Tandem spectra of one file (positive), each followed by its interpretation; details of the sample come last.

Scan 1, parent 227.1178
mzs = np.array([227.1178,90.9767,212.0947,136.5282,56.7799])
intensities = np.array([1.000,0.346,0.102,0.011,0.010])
The ion is C14H15N2O+. A better scan would help confirm this. RT 438 s.

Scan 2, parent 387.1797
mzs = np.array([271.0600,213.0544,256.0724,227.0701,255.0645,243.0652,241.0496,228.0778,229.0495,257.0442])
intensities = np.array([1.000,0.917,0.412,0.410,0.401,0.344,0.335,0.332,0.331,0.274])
Tentatively (+)Gomisin-M2, COc1cc2c(c(OC)c1OC)-c1c(cc3c(c1O)OCO3)CC(C)C(C)C2 or a related isomer (C22H26O6, [M+H]+). Confidence 0.52. RT 357 s.
Ranked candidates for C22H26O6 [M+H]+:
(+)Gomisin-M2, COc1cc2c(c(OC)c1OC)-c1c(cc3c(c1O)OCO3)CC(C)C(C)C2 (0.28)
Schisanhenol B, COc1cc2c(c(O)c1OC)-c1c(cc3c(c1OC)OCO3)CC(C)C(C)C2 (0.14)
other (0.58)

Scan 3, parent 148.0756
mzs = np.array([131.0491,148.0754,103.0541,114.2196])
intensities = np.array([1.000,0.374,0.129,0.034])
Losses from the precursor: NH3 to 131.0491, CH3NO to 103.0541. Fragment formulas: 131.0491 C9H7O+, 103.0541 C8H7+. The ion is C9H10NO+. Likely class: Cinnamic acids and derivatives. Confidence 1.00. RT 145 s.

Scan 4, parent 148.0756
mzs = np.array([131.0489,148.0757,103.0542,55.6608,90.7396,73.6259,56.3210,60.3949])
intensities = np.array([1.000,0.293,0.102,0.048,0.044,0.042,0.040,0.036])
Losses from the precursor: NH3 to 131.0489, CH3NO to 103.0542. Assigned ions: 131.0489 C9H7O+, 103.0542 C8H7+. The ion is C9H10NO+. Confidence 1.00. RT 150 s.

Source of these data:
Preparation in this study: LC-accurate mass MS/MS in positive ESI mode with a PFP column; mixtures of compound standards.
Run type: standard
Method: positive ESI, PFP column
Material: mixture of reference compounds (metabolites and exposome chemicals)
Project: 2022 CASMI Contest - Raw Data
Repository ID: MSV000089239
